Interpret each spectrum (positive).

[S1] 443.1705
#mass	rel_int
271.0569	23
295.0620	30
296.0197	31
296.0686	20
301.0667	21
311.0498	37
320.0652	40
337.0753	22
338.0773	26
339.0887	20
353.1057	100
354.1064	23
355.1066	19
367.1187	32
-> Best ion formula, uncertain: C24H27O8+. Another ion of the same compound would help confirm this. Much of the strong signal is not assigned to this ion. It comes off at 231 s.

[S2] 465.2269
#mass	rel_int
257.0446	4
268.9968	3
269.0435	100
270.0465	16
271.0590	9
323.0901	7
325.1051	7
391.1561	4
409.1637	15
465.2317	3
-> Best ion formula, uncertain: C26H34NaO6+. Another ion of the same compound would help confirm this. It comes off at 238 s.
Peak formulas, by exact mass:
409.1637 C22H26NaO6+ (loss of C4H8)
323.0901 C17H16NaO5+ (loss of C9H18O)

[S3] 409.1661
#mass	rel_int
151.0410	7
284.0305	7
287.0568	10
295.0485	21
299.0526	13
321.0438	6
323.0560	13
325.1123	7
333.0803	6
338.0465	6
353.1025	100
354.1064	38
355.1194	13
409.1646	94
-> Ion C24H25O6+, likely [M+H]+ of C24H24O6; structure open. Likely class: Benzopyrans. It comes off at 277 s.
Possible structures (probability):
9-Hydroxycalabaxanthone, COc1c(O)cc2oc3cc4c(c(O)c3c(=O)c2c1CC=C(C)C)C=CC(C)(C)O4 as [M+H]+, p=0.07
COc1c(O)cc2oc3cc4c(c(O)c3c(=O)c2c1CC=C(C)C)CC(O)C(C)(C)O4 as [M+H-H2O]+, p=0.03
something else, p=0.90
Peak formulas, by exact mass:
409.1646 precursor
355.1194 C20H19O6+ (loss of C4H6)
353.1025 C20H17O6+ (loss of C4H8)
323.0560 C18H11O6+ (loss of C6H14)
299.0526 C16H11O6+ (loss of C8H14)
287.0568 C15H11O6+ (loss of C9H14)

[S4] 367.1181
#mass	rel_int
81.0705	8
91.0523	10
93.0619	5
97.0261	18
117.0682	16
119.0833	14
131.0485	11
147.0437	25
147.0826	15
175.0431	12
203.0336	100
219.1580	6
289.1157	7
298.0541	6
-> Ion C21H19O6+, likely [M+H]+ of C21H18O6; structure open. It comes off at 212 s.
Possible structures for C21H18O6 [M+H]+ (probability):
CC(=CCOc1c2ccoc2cc2oc(=O)ccc12)CC1C=C(C)C(=O)O1, p=0.42
CC(=CCOc1c2occc2cc2ccc(=O)oc12)CC1C=C(C)C(=O)O1, p=0.22
something else, p=0.36
Peak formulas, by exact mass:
203.0336 C11H7O4+ (loss of C10H12O2)
147.0437 C9H7O2+
131.0485 C9H7O+
117.0682 C9H9+
81.0705 C6H9+

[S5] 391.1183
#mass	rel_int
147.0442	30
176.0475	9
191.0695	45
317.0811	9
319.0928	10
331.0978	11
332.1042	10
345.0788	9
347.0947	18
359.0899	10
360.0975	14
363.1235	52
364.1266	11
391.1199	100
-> Best ion formula, uncertain: C23H19O6+. It comes off at 173 s.
Peak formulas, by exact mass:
391.1199 precursor
363.1235 C22H19O5+ (loss of CO)
359.0899 C22H15O5+ (loss of CH4O)
347.0947 C21H15O5+ (loss of C2H4O)
345.0788 C21H13O5+ (loss of C2H6O)
331.0978 C21H15O4+ (loss of C2H4O2)
319.0928 C20H15O4+ (loss of C3H4O2)
317.0811 C20H13O4+ (loss of C3H6O2)
191.0695 C11H11O3+
147.0442 C9H7O2+

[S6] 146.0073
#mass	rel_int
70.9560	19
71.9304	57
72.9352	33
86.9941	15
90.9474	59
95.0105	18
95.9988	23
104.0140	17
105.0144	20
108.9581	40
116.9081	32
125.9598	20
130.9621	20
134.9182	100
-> Reads as inorganic or metal-containing ion. A better scan would help confirm this. It comes off at 473 s.

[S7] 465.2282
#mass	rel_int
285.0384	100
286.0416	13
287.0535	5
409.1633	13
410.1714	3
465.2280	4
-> Best ion formula, uncertain: C26H34NaO6+. Another ion of the same compound would help confirm this. It comes off at 258 s.

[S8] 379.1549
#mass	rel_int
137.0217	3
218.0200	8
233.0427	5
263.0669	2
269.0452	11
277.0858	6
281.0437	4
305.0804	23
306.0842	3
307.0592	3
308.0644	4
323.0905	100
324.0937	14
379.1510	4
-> Ion C23H23O5+, likely [M+H]+ of C23H22O5; structure open. It comes off at 269 s.
Peak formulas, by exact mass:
379.1510 precursor
323.0905 C19H15O5+ (loss of C4H8)
305.0804 C19H13O4+ (loss of C4H10O)
281.0437 C16H9O5+ (loss of C7H14)
277.0858 C18H13O3+ (loss of C5H10O2)
269.0452 C15H9O5+ (loss of C8H14)
233.0427 C12H9O5+ (loss of C11H14)

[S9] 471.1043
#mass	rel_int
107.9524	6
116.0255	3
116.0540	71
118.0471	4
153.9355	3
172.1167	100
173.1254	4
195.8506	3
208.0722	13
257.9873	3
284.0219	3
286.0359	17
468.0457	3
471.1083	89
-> Likely aluminium adduct ion: AlC17H25O12Na+. It comes off at 375 s.

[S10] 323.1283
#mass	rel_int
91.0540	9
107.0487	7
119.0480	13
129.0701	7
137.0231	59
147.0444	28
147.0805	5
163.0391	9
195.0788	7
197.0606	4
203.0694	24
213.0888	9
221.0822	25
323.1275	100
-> Ion C20H19O4+, likely [M+H]+ of C20H18O4; structure open. It comes off at 229 s.
Peak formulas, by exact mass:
323.1275 precursor
221.0822 C12H13O4+ (loss of C8H6)
213.0888 C14H13O2+ (loss of C6H6O2)
203.0694 C12H11O3+ (loss of C8H8O)
197.0606 C13H9O2+ (loss of C7H10O2)
195.0788 C14H11O+ (loss of C6H8O3)
163.0391 C9H7O3+ (loss of C11H12O)
147.0805 C10H11O+ (loss of C10H8O3)
147.0444 C9H7O2+ (loss of C11H12O2)
137.0231 C7H5O3+ (loss of C13H14O)
129.0701 C10H9+ (loss of C10H10O4)
119.0480 C8H7O+
107.0487 C7H7O+
91.0540 C7H7+

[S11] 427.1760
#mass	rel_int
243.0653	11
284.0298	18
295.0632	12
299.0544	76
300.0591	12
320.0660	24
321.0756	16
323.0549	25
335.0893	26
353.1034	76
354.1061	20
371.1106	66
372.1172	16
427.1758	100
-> Ion C24H27O7+, likely [M+H]+ of C24H26O7; structure open. Likely class: Benzopyrans. It comes off at 232 s.
Peak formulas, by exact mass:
427.1758 precursor
371.1106 C20H19O7+ (loss of C4H8)
353.1034 C20H17O6+ (loss of C4H10O)
299.0544 C16H11O6+ (loss of C8H16O)
295.0632 C17H11O5+ (loss of C7H16O2)
243.0653 C14H11O4+ (loss of C10H16O3)

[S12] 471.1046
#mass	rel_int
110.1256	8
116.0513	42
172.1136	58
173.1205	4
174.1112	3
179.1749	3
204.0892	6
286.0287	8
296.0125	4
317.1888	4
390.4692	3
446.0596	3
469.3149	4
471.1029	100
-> Likely aluminium adduct ion: AlC17H25O12Na+. It comes off at 430 s.

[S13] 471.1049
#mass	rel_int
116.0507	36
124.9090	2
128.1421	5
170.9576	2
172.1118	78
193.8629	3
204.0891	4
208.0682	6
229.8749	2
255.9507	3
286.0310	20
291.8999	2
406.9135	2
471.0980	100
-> Likely aluminium adduct ion: AlC17H25O12Na+. It comes off at 327 s.

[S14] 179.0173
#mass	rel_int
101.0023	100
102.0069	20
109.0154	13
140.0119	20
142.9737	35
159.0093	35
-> Best ion formula, uncertain: C4H12NaO2S2+. A better scan would help confirm this. It comes off at 76 s.
Peak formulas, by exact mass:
109.0154 C3H9S2+ (loss of CH3NaO2)
101.0023 C2H6NaOS+ (loss of C2H6OS)

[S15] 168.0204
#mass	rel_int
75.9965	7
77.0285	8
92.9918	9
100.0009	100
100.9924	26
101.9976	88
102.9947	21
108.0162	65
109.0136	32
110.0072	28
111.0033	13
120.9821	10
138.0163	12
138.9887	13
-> Likely magnesium adduct ion: MgC5H8N2OS+. It comes off at 73 s.

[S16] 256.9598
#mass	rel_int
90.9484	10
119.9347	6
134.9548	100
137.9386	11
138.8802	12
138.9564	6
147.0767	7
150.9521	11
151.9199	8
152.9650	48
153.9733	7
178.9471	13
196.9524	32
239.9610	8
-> Reads as inorganic or metal-containing ion. It comes off at 480 s.

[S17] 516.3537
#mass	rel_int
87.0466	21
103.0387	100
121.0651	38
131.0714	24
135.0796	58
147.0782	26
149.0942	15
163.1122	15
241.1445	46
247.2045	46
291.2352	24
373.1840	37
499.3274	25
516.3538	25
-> Tentatively CCCCCCCCCc1ccc(OCCOCCOCCOCCOCCOCC(=O)O)cc1 (C27H46O8, [M+NH4]+). It comes off at 250 s.
Possible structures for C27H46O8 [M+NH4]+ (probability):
CCCCCCCCCc1ccc(OCCOCCOCCOCCOCCOCC(=O)O)cc1, p=0.59
CCC(C)CCC(CC)c1ccc(OCCOCCOCCOCCOCCOCC(=O)O)cc1, p=0.04
something else, p=0.37
Peak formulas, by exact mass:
516.3538 precursor
499.3274 C27H47O8+ (loss of NH3)
373.1840 C18H29O8+ (loss of C9H21N)
291.2352 C19H31O2+
247.2045 C17H27O+
241.1445 C13H21O4+
163.1122 C11H15O+
135.0796 C9H11O+
131.0714 C6H11O3+
121.0651 C8H9O+
103.0387 C4H7O3+

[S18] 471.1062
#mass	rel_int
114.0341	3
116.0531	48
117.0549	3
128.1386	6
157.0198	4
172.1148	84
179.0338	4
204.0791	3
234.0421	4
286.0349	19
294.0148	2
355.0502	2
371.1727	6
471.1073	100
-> Likely aluminium adduct ion: AlC17H25O12Na+. It comes off at 414 s.

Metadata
MS platform: Maxis II HD Bruker q-TOF
Run details: run type: standard
Project: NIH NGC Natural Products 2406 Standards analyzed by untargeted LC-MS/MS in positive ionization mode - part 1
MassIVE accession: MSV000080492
